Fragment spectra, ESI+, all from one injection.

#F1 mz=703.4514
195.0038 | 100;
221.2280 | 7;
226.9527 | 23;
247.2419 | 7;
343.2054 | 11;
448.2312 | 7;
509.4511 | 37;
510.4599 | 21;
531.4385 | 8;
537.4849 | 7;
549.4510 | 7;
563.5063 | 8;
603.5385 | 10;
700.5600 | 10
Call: Ion formula probably C35H69NaO10P+. Retention time: 12.1 min.

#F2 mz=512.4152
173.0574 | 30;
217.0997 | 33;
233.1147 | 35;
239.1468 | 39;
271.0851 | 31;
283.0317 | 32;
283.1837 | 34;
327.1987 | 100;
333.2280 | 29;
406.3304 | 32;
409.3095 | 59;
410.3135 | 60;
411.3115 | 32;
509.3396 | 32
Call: Ion formula probably C26H58NO8+. Retention time: 7.3 min.

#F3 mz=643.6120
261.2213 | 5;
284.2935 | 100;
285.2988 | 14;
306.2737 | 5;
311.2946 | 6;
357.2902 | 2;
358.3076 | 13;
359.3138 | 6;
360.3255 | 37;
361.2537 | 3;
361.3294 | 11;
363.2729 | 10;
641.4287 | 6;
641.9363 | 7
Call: Ranked ion formulas (unconfirmed): C42H79N2O2+, score 0.25. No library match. Retention time: 8.7 min.

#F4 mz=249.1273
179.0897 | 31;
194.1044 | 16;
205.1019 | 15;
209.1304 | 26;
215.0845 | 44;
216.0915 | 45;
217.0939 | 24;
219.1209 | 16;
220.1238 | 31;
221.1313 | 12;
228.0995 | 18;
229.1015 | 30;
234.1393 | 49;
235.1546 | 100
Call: Ion formula probably C18H17O+. This ion alone may not settle the call. Some main peaks are unassigned, so the spectrum may be mixed. Retention time: 7.1 min.

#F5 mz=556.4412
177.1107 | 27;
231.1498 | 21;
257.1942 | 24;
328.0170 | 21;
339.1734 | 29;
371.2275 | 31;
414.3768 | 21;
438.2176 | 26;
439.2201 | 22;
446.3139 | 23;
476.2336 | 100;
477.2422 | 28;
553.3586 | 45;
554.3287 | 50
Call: Ion formula probably C28H62NO9+. Some main peaks are unassigned, so the spectrum may be mixed. Retention time: 7.3 min.

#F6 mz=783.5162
195.0027 | 100 = C3H9NaO6P+;
226.9554 | 9 = C2H5NaO9P+;
589.5195 | 21 = C38H69O4+;
590.5248 | 15;
603.5250 | 6;
611.4988 | 18;
613.4910 | 6 = C34H71NaO5P+;
626.5322 | 7;
725.4343 | 9 = C37H67NaO10P+ (C4H10 lost);
779.4856 | 11;
780.5194 | 6;
781.4702 | 7;
781.6932 | 10;
783.5175 | 7 = C41H77NaO10P+ (precursor)
Call: Ion formula probably C41H77NaO10P+. Retention time: 12.1 min.

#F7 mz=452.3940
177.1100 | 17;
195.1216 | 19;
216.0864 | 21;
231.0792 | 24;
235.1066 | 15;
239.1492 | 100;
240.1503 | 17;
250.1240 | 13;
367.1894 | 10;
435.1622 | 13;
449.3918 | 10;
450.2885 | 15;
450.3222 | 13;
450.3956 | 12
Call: Ion formula probably C24H54NO6+. Retention time: 8.1 min.

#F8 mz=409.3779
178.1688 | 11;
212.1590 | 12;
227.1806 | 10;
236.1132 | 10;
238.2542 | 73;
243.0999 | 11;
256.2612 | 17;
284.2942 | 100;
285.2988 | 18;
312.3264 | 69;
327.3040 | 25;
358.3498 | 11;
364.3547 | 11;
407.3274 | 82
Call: Ion formula probably C25H49N2O2+. Retention time: 9.4 min.

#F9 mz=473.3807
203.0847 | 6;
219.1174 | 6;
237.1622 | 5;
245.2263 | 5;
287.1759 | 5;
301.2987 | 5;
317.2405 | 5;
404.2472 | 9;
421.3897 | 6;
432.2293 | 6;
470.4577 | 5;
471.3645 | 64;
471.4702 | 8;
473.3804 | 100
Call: Ranked ion formulas (unconfirmed): C31H53OS+, score 0.17. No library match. Retention time: 10.3 min.

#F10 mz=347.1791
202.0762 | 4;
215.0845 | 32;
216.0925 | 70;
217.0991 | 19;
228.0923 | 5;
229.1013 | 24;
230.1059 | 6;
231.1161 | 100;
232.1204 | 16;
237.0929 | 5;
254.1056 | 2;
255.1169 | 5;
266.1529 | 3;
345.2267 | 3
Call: Ranked ion formulas (unconfirmed): C27H23+, score 0.74; C19H27N2O2S+, score 0.26. Assuming C27H23+: main product ions: 255.1169 C20H15+, 231.1161 C18H15+, 229.1013 C18H13+, 215.0845 C17H11+. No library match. Retention time: 7.4 min.

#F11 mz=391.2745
194.0970 | 2;
294.1795 | 2;
308.2007 | 3;
309.1961 | 100 = C20H25N2O+ (C6H10 lost);
310.1971 | 17;
391.2742 | 74 = C26H35N2O+ (precursor)
Call: Ion formula probably C26H35N2O+. Confidence 0.85. Retention time: 7.9 min.

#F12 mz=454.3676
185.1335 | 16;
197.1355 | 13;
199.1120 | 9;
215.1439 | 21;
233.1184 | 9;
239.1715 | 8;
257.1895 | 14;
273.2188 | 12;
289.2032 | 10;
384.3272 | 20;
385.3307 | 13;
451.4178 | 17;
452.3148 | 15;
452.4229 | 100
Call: Ion formula probably C30H48NO2+. Retention time: 8.9 min.

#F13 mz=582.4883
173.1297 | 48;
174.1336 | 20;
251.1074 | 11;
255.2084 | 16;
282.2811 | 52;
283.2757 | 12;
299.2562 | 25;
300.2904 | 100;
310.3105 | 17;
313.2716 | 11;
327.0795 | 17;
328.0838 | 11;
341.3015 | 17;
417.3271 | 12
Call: A weak lead: Cer 38:6;O3, C38H65NO4, [M+H-H2O]+. Retention time: 10.5 min.

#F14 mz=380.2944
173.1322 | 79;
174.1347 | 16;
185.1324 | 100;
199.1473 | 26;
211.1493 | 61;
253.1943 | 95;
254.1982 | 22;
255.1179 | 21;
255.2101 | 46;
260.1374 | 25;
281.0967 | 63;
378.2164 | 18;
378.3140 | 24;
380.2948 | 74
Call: Ranked ion formulas (unconfirmed): C26H38NO+, score 0.64. Top candidate: [M+H]+ of C26H37NO. Assuming C26H38NO+: fragment formulas: 255.2101 C19H27+, 253.1943 C19H25+, 199.1473 C15H19+, 185.1324 C14H17+, 173.1322 C13H17+. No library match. Retention time: 7.3 min.

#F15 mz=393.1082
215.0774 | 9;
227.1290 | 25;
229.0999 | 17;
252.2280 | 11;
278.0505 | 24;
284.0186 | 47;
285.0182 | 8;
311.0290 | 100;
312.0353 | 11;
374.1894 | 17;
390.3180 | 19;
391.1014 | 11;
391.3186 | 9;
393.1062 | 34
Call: Ranked ion formulas (unconfirmed): C19H19F2N2O3S+, score 0.19. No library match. Retention time: 7.5 min.

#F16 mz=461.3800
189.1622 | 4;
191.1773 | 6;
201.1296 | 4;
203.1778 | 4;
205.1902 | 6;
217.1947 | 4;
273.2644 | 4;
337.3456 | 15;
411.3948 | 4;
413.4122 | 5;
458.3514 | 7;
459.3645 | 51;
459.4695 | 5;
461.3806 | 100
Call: Ranked ion formulas (unconfirmed): C30H53OS+, score 0.16. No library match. Retention time: 10.3 min.

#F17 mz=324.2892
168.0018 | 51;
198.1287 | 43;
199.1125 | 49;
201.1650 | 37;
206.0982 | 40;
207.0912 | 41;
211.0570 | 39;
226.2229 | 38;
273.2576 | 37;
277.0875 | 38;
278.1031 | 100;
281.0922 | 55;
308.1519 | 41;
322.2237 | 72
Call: Ion formula probably C20H38NO2+. Some main peaks are unassigned, so the spectrum may be mixed. Retention time: 7.3 min.

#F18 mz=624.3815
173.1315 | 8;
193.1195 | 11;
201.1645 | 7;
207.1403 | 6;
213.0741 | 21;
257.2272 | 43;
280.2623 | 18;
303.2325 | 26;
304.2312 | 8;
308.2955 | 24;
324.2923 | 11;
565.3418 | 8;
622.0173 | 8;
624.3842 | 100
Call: No formula scored well. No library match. Retention time: 10.3 min.

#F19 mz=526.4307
177.1120 | 30;
223.1530 | 13 = C10H23O5+;
231.0781 | 15;
231.1183 | 12;
239.1522 | 27 = C13H21NO3+•;
245.0947 | 27;
247.1091 | 17;
283.1748 | 58 = C12H27O7+;
284.1783 | 13;
327.2003 | 100 = C14H31O8+;
328.2040 | 15;
331.1281 | 16;
343.1458 | 12;
523.2227 | 19
Call: Ion formula probably C27H60NO8+. Confidence 0.54. Retention time: 7.7 min.

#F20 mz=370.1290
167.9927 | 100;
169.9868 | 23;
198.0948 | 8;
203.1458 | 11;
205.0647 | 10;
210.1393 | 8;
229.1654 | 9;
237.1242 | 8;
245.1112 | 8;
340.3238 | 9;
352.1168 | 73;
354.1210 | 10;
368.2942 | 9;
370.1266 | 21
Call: Ranked ion formulas (unconfirmed): C18H22ClN3NaO2+, score 0.10. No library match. Retention time: 7.9 min.

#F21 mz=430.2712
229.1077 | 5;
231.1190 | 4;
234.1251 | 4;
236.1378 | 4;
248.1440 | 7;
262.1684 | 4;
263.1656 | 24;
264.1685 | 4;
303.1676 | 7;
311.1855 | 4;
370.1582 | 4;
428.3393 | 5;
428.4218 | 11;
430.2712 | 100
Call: The ion is C27H37NNaO2+. This ion alone may not settle the call. Retention time: 8.5 min.

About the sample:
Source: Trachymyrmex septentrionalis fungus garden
Acquired on: maXis
Extract: dichloromethane/methanol
Method: C18 reversed phase, ESI, maXis Q-TOF
Material: fungus garden
Dataset: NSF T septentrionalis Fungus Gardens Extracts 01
